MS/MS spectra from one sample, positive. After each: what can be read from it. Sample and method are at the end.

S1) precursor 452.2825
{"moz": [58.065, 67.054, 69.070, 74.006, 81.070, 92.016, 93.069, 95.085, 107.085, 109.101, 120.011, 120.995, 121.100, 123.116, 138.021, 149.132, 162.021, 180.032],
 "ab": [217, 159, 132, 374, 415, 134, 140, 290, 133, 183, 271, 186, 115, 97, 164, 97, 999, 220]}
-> [M+H]+ of C25H41NO4S; best candidate, uncertain: CC(=O)NC(CS(=O)CC=C(C)CCC=C(C)CCC=C(C)CCC=C(C)C)C(=O)O. Elutes at 7.8 min.
Peak assignments: 58.065: C3H8N+; 67.054: C5H7+; 69.070: C5H9+; 74.006: C2H4NS+; 81.070: C6H9+; 92.016: C2H6NOS+; 93.069: C7H9+; 95.085: C7H11+; 107.085: C8H11+; 109.101: C8H13+; 120.011: C3H6NO2S+; 120.995: C3H5O3S+; 121.100: C9H13+; 123.116: C9H15+; 138.021: C3H8NO3S+; 149.132: C11H17+; 162.021: C5H8NO3S+; 180.032: C5H10NO4S+
Possible structures for C25H41NO4S [M+H]+ (probability): 0.52 CC(=O)NC(CS(=O)CC=C(C)CCC=C(C)CCC=C(C)CCC=C(C)C)C(=O)O; 0.48 none of these

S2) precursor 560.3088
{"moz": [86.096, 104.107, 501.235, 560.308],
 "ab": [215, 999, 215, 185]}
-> Probably LPC 18:1, C26H52NO7P, as [M+K]+. Elutes at 7.8 min.
Peak assignments: 86.096: C5H12N+; 104.107: C5H14NO+; 501.235: C23H43KO7P+; 560.308: precursor

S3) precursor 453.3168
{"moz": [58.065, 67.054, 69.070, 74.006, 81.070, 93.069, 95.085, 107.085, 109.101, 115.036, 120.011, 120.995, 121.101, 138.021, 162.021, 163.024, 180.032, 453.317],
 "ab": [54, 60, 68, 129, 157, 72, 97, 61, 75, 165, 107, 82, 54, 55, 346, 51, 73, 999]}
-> The ion is C24H46NaO6+. Another ion of the same compound would help confirm this. Elutes at 7.8 min.

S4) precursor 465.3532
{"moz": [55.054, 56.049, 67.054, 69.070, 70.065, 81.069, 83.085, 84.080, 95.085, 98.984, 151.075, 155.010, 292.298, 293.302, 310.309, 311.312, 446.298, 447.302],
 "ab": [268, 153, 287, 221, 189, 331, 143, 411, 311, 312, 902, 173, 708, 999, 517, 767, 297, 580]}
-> By mass alone: 95.085 C7H11+, 84.080 C5H10N+, 83.085 C6H11+, 81.069 C6H9+, 70.065 C4H8N+, 69.070 C5H9+, 67.054 C5H7+, 56.049 C3H6N+, 55.054 C4H7+. Elutes at 7.9 min.

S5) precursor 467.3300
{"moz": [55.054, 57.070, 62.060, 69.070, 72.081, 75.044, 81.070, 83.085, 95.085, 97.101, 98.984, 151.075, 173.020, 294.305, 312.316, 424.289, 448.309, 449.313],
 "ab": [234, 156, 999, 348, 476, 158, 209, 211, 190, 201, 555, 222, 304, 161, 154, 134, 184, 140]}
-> By mass alone: 97.101 C7H13+, 95.085 C7H11+, 83.085 C6H11+, 81.070 C6H9+, 75.044 C3H7O2+, 72.081 C4H10N+, 69.070 C5H9+, 62.060 C2H8NO+, 57.070 C4H9+, 55.054 C4H7+. Elutes at 7.9 min.

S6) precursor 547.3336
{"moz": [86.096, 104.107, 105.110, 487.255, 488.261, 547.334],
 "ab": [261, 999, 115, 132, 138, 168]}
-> Precursor loses C3H9N to 488.261. By mass alone: 104.107 C5H14NO+, 86.096 C5H12N+. Elutes at 7.9 min.

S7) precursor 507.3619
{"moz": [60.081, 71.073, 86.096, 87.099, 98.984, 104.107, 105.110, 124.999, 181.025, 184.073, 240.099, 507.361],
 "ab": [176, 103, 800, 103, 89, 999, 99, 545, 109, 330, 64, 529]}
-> Probably LPC O-18:2, C26H52NO6P, as [M+H]+. The selected precursor is its M+1 isotope peak. Elutes at 7.9 min.

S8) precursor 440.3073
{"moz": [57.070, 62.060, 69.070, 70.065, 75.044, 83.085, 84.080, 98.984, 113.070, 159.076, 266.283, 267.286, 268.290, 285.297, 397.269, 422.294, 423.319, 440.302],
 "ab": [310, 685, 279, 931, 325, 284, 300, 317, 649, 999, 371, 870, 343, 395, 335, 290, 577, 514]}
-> By mass alone: 159.076 C6H11N2O3+, 113.070 C5H9N2O+, 84.080 C5H10N+, 83.085 C6H11+, 75.044 C3H7O2+, 70.065 C4H8N+, 69.070 C5H9+, 62.060 C2H8NO+, 57.070 C4H9+. Elutes at 7.9 min.

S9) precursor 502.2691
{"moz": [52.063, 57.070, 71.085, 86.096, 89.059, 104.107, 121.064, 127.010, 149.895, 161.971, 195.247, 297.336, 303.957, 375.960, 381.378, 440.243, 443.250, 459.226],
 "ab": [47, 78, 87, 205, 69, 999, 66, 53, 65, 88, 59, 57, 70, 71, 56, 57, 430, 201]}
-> Ion formula probably C23H46KNO6P+. Another ion of the same compound would help confirm this. Elutes at 7.9 min.
Peak assignments: 57.070: C4H9+; 71.085: C5H11+; 86.096: C5H12N+; 104.107: C5H14NO+; 121.064: C8H9O+; 161.971: C2H6KNO3P+; 459.226: C21H41KO6P+

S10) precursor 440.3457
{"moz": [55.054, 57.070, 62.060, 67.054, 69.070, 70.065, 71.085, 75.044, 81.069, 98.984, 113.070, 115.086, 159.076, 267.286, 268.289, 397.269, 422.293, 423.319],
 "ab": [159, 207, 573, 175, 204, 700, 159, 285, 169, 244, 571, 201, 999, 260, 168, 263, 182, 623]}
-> A weak lead: FA 18:1 amide of citrulline, C24H45N3O4, [M+H]+. Elutes at 7.9 min.
Peak assignments: 55.054: C4H7+; 57.070: C4H9+; 62.060: C2H8NO+; 67.054: C5H7+; 69.070: C5H9+; 70.065: C4H8N+; 71.085: C5H11+; 75.044: C3H7O2+; 81.069: C6H9+; 113.070: C5H9N2O+; 115.086: C5H11N2O+; 159.076: C6H11N2O3+; 423.319: C24H43N2O4+

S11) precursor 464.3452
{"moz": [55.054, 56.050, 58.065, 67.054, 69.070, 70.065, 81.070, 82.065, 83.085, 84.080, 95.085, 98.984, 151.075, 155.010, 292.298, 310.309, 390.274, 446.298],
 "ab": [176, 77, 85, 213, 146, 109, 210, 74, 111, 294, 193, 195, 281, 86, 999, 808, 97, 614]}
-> By mass alone: 95.085 C7H11+, 84.080 C5H10N+, 83.085 C6H11+, 82.065 C5H8N+, 81.070 C6H9+, 70.065 C4H8N+, 69.070 C5H9+, 67.054 C5H7+, 58.065 C3H8N+, 56.050 C3H6N+, 55.054 C4H7+. Elutes at 8.0 min.

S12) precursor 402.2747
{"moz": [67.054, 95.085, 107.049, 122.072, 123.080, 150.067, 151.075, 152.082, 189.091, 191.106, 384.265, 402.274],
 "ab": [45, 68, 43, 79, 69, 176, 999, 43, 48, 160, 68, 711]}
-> Tentative formulas, best first: C21H41NO4P+ (score 0.53, explains 100%); C23H36N3O3+ (score 0.13, explains 100%). The first would be C21H40NO4P as [M+H]+. If C21H41NO4P+: main product ions: 384.265 C21H39NO3P+, 123.080 C8H11O+, 107.049 C7H7O+, 95.085 C7H11+, 67.054 C5H7+. Elutes at 8.0 min.

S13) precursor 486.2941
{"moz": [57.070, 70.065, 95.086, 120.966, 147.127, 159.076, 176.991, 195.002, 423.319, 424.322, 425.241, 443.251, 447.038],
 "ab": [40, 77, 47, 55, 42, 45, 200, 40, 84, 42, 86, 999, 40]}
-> Probably LPE O-18:2, C23H46NO6P, as [M+Na]+. Elutes at 8.0 min.
Peak assignments: 57.070: C4H9+; 70.065: C4H8N+; 95.086: C7H11+; 176.991: C3H7NaO5P+; 195.002: C3H9NaO6P+; 425.241: C21H39NaO5P+; 443.251: C21H41NaO6P+

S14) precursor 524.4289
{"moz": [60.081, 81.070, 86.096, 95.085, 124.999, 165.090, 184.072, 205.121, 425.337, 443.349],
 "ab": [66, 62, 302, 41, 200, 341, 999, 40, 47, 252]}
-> By mass alone: 86.096 C5H12N+, 81.070 C6H9+, 60.081 C3H10N+. Elutes at 8.0 min.

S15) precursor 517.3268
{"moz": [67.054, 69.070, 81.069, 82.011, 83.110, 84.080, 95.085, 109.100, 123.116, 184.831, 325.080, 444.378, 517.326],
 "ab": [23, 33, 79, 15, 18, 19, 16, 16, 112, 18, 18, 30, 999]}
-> By mass alone: 123.116 C9H15+, 109.100 C8H13+, 95.085 C7H11+, 84.080 C5H10N+, 81.069 C6H9+, 69.070 C5H9+, 67.054 C5H7+. Tentative formulas, best first: C29H45N2O6+ (score 0.09, explains 66%). Elutes at 8.1 min.

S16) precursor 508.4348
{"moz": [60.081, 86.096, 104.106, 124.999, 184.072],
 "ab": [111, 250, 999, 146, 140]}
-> Ion formula probably C31H58NO4+. This scan alone may not settle the call. Elutes at 8.1 min.
Peak assignments: 184.072: C9H12O4+•

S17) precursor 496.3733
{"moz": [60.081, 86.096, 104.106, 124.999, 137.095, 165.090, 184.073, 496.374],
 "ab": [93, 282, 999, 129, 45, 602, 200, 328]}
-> A weak lead: LPC O-17:0, C25H54NO6P, [M+H]+. Elutes at 8.1 min.
Peak assignments: 60.081: C3H10N+; 86.096: C5H12N+; 104.106: C5H14NO+; 124.999: C2H6O4P+; 137.095: C9H13O+; 165.090: C10H13O2+; 184.073: C5H15NO4P+; 496.374: precursor

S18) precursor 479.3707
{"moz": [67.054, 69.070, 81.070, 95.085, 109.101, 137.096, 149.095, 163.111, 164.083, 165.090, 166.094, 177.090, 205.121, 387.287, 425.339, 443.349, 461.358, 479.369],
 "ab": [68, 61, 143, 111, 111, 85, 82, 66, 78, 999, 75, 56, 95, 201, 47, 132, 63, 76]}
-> Tentatively Cc1c(C)c2c(c(C)c1O)CCC(C)(CCCC(C)CCCC(C)(O)CCC(O)C(C)(C)O)O2 or a related isomer (C29H50O5, [M+H]+). Likely class: Prenol lipids. Elutes at 8.1 min.
Peak assignments: 67.054: C5H7+; 69.070: C5H9+; 81.070: C6H9+; 95.085: C7H11+; 109.101: C8H13+; 137.096: C9H13O+; 149.095: C10H13O+; 163.111: C11H15O+; 165.090: C10H13O2+; 177.090: C11H13O2+; 205.121: C13H17O2+; 425.339: C29H45O2+; 443.349: C29H47O3+; 461.358: C29H49O4+; 479.369: precursor
Possible structures for C29H50O5 [M+H]+ (probability): 0.12 Cc1c(C)c2c(c(C)c1O)CCC(C)(CCCC(C)CCCC(C)(O)CCC(O)C(C)(C)O)O2; 0.06 CCC(O)C(O)CCC(C)(O)CCCC(C)CCCC1(C)CCc2c(C)c(O)c(C)c(C)c2O1; 0.04 Cc1c(C)c2c(c(C)c1O)CCC(C)(CCCC(CO)CCCC(CO)CCCC(C)CO)O2; 0.78 none of these

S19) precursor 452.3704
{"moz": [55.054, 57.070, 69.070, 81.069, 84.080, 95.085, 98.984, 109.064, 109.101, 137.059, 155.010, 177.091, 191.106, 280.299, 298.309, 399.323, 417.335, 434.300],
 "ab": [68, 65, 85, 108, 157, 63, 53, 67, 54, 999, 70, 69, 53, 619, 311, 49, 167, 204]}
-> Ion formula probably C27H50NO4+. Elutes at 8.1 min.
Peak assignments: 55.054: C4H7+; 57.070: C4H9+; 69.070: C5H9+; 81.069: C6H9+; 95.085: C7H11+; 109.064: C7H9O+; 109.101: C8H13+; 137.059: C8H9O2+; 177.091: C11H13O2+; 191.106: C12H15O2+; 280.299: C19H38N+; 298.309: C19H40NO+; 399.323: C27H43O2+; 417.335: C27H45O3+

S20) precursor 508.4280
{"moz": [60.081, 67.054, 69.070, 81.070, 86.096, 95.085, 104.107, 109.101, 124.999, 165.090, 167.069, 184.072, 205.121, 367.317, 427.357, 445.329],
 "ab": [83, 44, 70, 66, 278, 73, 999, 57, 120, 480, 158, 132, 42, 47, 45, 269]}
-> By mass alone: 109.101 C8H13+, 104.107 C5H14NO+, 95.085 C7H11+, 86.096 C5H12N+, 81.070 C6H9+, 69.070 C5H9+, 60.081 C3H10N+. Elutes at 8.1 min.

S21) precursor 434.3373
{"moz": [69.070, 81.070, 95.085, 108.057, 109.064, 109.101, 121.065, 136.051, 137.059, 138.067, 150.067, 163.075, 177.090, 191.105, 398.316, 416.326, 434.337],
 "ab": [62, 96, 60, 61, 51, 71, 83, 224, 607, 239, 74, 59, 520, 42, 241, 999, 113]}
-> Precursor loses H2O to 416.326, 2 H2O to 398.316. Tentative formulas, best first: C25H44N3O3+ (score 0.79, explains 100%). The first would be C25H43N3O3 as [M+H]+. If C25H44N3O3+: peaks explained: 416.326 C25H42N3O2+, 398.316 C25H40N3O+, 191.105 C12H15O2+, 177.090 C11H13O2+, 163.075 C10H11O2+, 137.059 C8H9O2+, 121.065 C8H9O+, 109.101 C8H13+, 109.064 C7H9O+, 95.085 C7H11+, 81.070 C6H9+, 69.070 C5H9+. Elutes at 8.1 min.

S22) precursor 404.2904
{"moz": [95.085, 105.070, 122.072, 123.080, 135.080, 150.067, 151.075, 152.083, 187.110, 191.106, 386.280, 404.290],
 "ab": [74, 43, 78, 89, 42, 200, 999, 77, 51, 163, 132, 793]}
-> Precursor loses H2O to 386.280. Tentative formulas, best first: C23H38N3O3+ (score 0.79, explains 100%); C22H43ClNO3+ (score 0.09, explains 100%). The first would be C23H37N3O3 as [M+H]+. If C23H38N3O3+: fragment formulas: 386.280 C23H36N3O2+, 191.106 C12H15O2+, 187.110 C13H15O+, 151.075 C9H11O2+, 135.080 C9H11O+, 123.080 C8H11O+, 105.070 C8H9+, 95.085 C7H11+. Elutes at 8.1 min.

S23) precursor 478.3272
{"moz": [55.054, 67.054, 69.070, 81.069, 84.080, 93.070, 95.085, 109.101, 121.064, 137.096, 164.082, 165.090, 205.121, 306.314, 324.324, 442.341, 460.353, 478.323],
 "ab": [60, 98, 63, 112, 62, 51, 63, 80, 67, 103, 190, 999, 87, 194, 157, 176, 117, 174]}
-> Ion formula probably C24H49NO6P+. Another ion of the same compound would help confirm this. Elutes at 8.2 min.
Peak assignments: 55.054: C4H7+; 67.054: C5H7+; 69.070: C5H9+; 81.069: C6H9+; 84.080: C5H10N+; 93.070: C7H9+; 95.085: C7H11+; 109.101: C8H13+; 121.064: C8H9O+; 137.096: C9H13O+; 165.090: C10H13O2+; 205.121: C13H17O2+; 306.314: C21H40N+; 324.324: C21H42NO+; 478.323: precursor

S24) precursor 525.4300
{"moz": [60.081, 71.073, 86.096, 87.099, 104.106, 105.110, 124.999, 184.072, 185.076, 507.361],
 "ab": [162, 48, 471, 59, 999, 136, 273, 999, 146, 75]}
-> By mass alone: 104.106 C5H14NO+, 86.096 C5H12N+, 60.081 C3H10N+. Elutes at 8.2 min.

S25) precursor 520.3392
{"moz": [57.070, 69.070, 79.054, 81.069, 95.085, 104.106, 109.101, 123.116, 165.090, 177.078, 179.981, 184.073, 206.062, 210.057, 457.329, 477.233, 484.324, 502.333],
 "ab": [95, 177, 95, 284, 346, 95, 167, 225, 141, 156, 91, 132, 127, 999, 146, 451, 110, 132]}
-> By mass alone: 123.116 C9H15+, 109.101 C8H13+, 104.106 C5H14NO+, 95.085 C7H11+, 81.069 C6H9+, 79.054 C6H7+, 69.070 C5H9+, 57.070 C4H9+. Elutes at 8.2 min.

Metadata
Sample origin: Mus musculus
Instrument: Q Exactive
Data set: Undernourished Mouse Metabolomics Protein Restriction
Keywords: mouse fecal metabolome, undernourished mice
